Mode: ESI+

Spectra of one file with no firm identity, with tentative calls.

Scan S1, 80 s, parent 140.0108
{98.9845 / 1.00 (H4O4P+ (C2H3N lost)), 111.0443 / 0.15, 80.9741 / 0.14 (H2O3P+ (C2H5NO lost)), 62.9637 / 0.13, 95.0132 / 0.10, 121.0398 / 0.06, 93.0533 / 0.05, 55.0550 / 0.05, 67.0548 / 0.04, 69.0705 / 0.04}
Tentative composition C2H7NO4P+. Confidence 0.84.

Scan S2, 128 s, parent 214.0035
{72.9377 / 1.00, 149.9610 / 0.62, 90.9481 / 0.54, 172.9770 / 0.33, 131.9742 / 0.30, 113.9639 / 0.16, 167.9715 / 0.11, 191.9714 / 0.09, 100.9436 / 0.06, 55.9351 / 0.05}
Likely inorganic or metal-containing ion. Confidence 0.80.

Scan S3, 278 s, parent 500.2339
{141.0910 / 1.00 (C8H13O2+), 123.0806 / 0.37 (C8H11O+), 322.1573 / 0.36, 85.0289 / 0.35 (C4H5O2+), 159.1016 / 0.27 (C8H15O3+), 95.0859 / 0.24 (C7H11+), 69.0341 / 0.05 (C4H5O+), 109.0287 / 0.04 (C6H5O2+)}
Tentative composition C20H38NO13+. Confidence 0.78.

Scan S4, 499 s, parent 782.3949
{481.2943 / 1.00 (C30H41O5+), 585.3051 / 0.41 (C33H45O9+), 369.2055 / 0.09 (C23H29O4+), 111.0806 / 0.04 (C7H11O+), 165.0909 / 0.04 (C10H13O2+), 139.0752 / 0.03}
Likely formula C39H56O15 ([M+NH4]+, ion C39H60NO15+). Class: Steroids and steroid derivatives. Confidence 0.80.
Possible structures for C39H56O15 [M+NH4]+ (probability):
CC(C)(O)C=CC(=O)C(C)(O)C1C(O)CC2(C)C3CC=C4C(CC(OC5OC(COC(=O)CC(=O)O)C(O)C(O)C5O)C(=O)C4(C)C)C3(C)C(=O)CC12C (in silico) (0.13)
other (0.87)

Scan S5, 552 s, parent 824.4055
{481.2944 / 1.00 (C30H41O5+), 585.3053 / 0.49 (C33H45O9+), 369.2056 / 0.03}
Tentative composition C41H62NO16+. Confidence 0.86.

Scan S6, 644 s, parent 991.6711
{496.3392 / 1.00 (C24H51NO7P+), 104.1072 / 0.21 (C5H14NO+), 184.0732 / 0.12 (C5H15NO4P+), 323.2576 / 0.10 (C20H35O3+)}
Tentative composition C48H101N2O14P2+. Class: Glycerophospholipids. Confidence 0.82.

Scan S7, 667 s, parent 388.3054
{132.0656 / 1.00 (C5H10NO3+), 86.0605 / 0.69 (C4H8NO+), 370.2948 / 0.32 (C21H40NO4+ (H2O lost)), 89.0602 / 0.32, 58.0658 / 0.29 (C3H8N+), 102.0553 / 0.19 (C4H8NO2+), 325.2926 / 0.19, 81.0704 / 0.17 (C6H9+), 67.0549 / 0.14 (C5H7+), 95.0859 / 0.14 (C7H11+), 74.0607 / 0.09 (C3H8NO+), 125.0961 / 0.06 (C8H13O+), 177.1121 / 0.05, 146.0813 / 0.05 (C6H12NO3+), 159.1164 / 0.04}
Tentative composition C21H42NO5+. Confidence 0.60.

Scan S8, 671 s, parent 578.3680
{501.3209 / 1.00 (C30H45O6+ (C2H7NO2 lost)), 113.0964 / 0.33 (C7H13O+), 465.2997 / 0.11 (C30H41O4+), 95.0860 / 0.10 (C7H11+), 167.1067 / 0.09 (C10H15O2+), 69.0705 / 0.07 (C5H9+), 89.0602 / 0.06, 123.0806 / 0.05 (C8H11O+), 109.1015 / 0.05 (C8H13+), 189.1272 / 0.05 (C13H17O+), 81.0704 / 0.05 (C6H9+), 149.0960 / 0.05 (C10H13O+), 145.1012 / 0.04 (C11H13+), 441.3003 / 0.04 (C28H41O4+), 57.0705 / 0.04, 367.2477 / 0.03, 175.1117 / 0.03, 133.0861 / 0.03}
[M+NH4]+ of C32H48O8, probably Dihydrocucurbitacin b, CC(=O)OC(C)(C)CCC(=O)C(C)(O)C1C(O)CC2(C)C3CC=C4C(CC(O)C(=O)C4(C)C)C3(C)C(=O)CC12C. Class: Steroids and steroid derivatives. Confidence 0.77.
Possible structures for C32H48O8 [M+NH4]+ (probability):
Dihydrocucurbitacin b, CC(=O)OC(C)(C)CCC(=O)C(C)(O)C1C(O)CC2(C)C3CC=C4C(CC(O)C(=O)C4(C)C)C3(C)C(=O)CC12C (0.77)
CC(=O)OC(C)(C)CCC(=O)C(C)(O)C1C(O)CC2(C)C3C=CC45OCC3(C(=O)CC12C)C4CCC(O)C5(C)C (0.06)
other (0.17)

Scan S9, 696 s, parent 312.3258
{57.0705 / 1.00 (C4H9+), 282.2789 / 0.94 (C18H36NO+ (C2H6 lost)), 95.0859 / 0.43 (C7H11+), 67.0548 / 0.38 (C5H7+), 71.0861 / 0.38 (C5H11+), 81.0704 / 0.38 (C6H9+), 73.0766 / 0.35, 215.0833 / 0.24, 119.0857 / 0.23, 109.1014 / 0.23 (C8H13+), 159.0205 / 0.21, 130.1227 / 0.21 (C7H16NO+), 105.0701 / 0.18, 147.1167 / 0.13}
Tentative composition C20H42NO+. Confidence 0.61.
Possible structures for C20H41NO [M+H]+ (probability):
Icosanamide, CCCCCCCCCCCCCCCCCCCC(N)=O (0.13)
other (0.87)

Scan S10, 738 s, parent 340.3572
{72.0814 / 1.00 (C4H10N+), 86.0605 / 0.40 (C4H8NO+), 57.0706 / 0.26 (C4H9+), 323.2758 / 0.23, 102.0916 / 0.23 (C5H12NO+), 93.0701 / 0.18 (C7H9+), 116.1071 / 0.18 (C6H14NO+), 282.2787 / 0.12 (C18H36NO+ (C4H10 lost)), 130.1228 / 0.08 (C7H16NO+), 163.1116 / 0.06}
Tentative composition C22H46NO+. Confidence 0.51.
Possible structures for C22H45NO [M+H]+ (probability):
Docosanamide, CCCCCCCCCCCCCCCCCCCCCC(N)=O (0.20)
other (0.80)

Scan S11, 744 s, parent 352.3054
{195.1226 / 1.00 (C8H19O5+), 335.2790 / 0.78 (C18H39O5+ (NH3 lost)), 89.0602 / 0.77, 317.2473 / 0.46, 133.0860 / 0.36, 71.0861 / 0.31 (C5H11+), 137.0597 / 0.31, 57.0705 / 0.27 (C4H9+), 165.1274 / 0.23 (C11H17O+), 107.0858 / 0.16 (C8H11+), 95.0860 / 0.14 (C7H11+), 75.0266 / 0.13, 151.0965 / 0.09 (C6H15O4+), 119.0857 / 0.07 (C9H11+)}
Tentatively 2-[2-[2-(2-decoxyethoxy)ethoxy]ethoxy]ethanol, CCCCCCCCCCOCCOCCOCCOCCO or a related isomer (C18H38O5, [M+NH4]+). Class: Organooxygen compounds. Confidence 0.61.
Possible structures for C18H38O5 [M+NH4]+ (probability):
2-[2-[2-(2-decoxyethoxy)ethoxy]ethoxy]ethanol, CCCCCCCCCCOCCOCCOCCOCCO (0.61)
2-[2-[2-[2-(8-methylnonoxy)ethoxy]ethoxy]ethoxy]ethanol, CC(C)CCCCCCCOCCOCCOCCOCCO (0.03)
other (0.36)

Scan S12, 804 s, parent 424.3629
{89.0601 / 1.00, 133.0860 / 0.55, 57.0706 / 0.30 (C4H9+), 239.1488 / 0.29 (C10H23O6+), 71.0861 / 0.27 (C5H11+), 177.1121 / 0.15}
Tentatively Laureth-5, CCCCCCCCCCCCOCCOCCOCCOCCOCCO or a related isomer (C22H46O6, [M+NH4]+). Class: Organooxygen compounds. Confidence 0.67.
Possible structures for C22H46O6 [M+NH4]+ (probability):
Laureth-5, CCCCCCCCCCCCOCCOCCOCCOCCOCCO (0.67)
CCCCCC(C)CCCCCOCCOCCOCCOCCOCCO (0.07)
CCCCCCCCC(C)CCOCCOCCOCCOCCOCCO (0.06)
CCCCCCC(C)CCCCOCCOCCOCCOCCOCCO (0.03)
other (0.17)

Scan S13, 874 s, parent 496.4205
{89.0601 / 1.00, 133.0860 / 0.52, 71.0861 / 0.31 (C5H11+), 283.1748 / 0.29 (C12H27O7+), 177.1122 / 0.24, 111.1170 / 0.08 (C8H15+)}
Likely formula C26H54O7 ([M+NH4]+, ion C26H58NO7+). Confidence 0.89.
Possible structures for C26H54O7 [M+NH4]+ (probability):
3,6,9,12,15,18-Hexaoxadotriacontan-1-ol, CCCCCCCCCCCCCCOCCOCCOCCOCCOCCOCCO (0.30)
CCCCCCCCCCCCC(C)OCCOCCOCCOCCOCCOCCO (in silico) (0.07)
other (0.63)

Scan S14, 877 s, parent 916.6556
{309.2785 / 1.00 (C20H37O2+), 89.0602 / 0.25 (C4H9O2+), 133.0860 / 0.23, 177.1122 / 0.10 (C8H17O4+), 353.3056 / 0.06 (C22H41O3+), 221.1379 / 0.04}
[M+NH4]+ of C46H90O16; probably CCCCCCCCC=CCCCCCCCC(=O)OCCOCCOCCOCCOCCOCCOCCOCCOCCOCCOCCOCCOCCOCCO or a near isomer. Confidence 0.74.
Possible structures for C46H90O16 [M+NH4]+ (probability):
CCCCCCCCC=CCCCCCCCC(=O)OCCOCCOCCOCCOCCOCCOCCOCCOCCOCCOCCOCCOCCOCCO (0.74)
other (0.26)

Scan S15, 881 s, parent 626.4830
{283.2628 / 1.00 (C18H35O2+), 89.0601 / 0.10 (C4H9O2+), 133.0859 / 0.07}
[M+NH4]+ of C32H64O10; probably CCCCCCCCCCCCCCCC(=O)OCCOCCOCCOCCOCCOCCOCCOCCO or a near isomer. Class: Fatty Acyls. Confidence 0.79.
Possible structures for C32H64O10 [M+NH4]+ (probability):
CCCCCCCCCCCCCCCC(=O)OCCOCCOCCOCCOCCOCCOCCOCCO (0.79)
other (0.21)
